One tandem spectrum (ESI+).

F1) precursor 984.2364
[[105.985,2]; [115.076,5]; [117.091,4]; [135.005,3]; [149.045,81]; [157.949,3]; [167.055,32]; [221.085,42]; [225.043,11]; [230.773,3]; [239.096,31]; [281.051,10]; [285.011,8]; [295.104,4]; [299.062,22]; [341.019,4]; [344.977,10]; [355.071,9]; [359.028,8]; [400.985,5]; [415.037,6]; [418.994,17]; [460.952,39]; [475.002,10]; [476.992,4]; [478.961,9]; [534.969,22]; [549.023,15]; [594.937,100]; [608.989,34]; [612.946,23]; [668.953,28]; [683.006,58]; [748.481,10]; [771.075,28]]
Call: Likely siloxane background ion. Confidence 0.95. RT = 12.4 min

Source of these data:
Sample origin: Escherichia coli
MS platform: Orbitrap ID-X
Extract: XAD resin
Method: Orbitrap ID-X LC-MS/MS
Title: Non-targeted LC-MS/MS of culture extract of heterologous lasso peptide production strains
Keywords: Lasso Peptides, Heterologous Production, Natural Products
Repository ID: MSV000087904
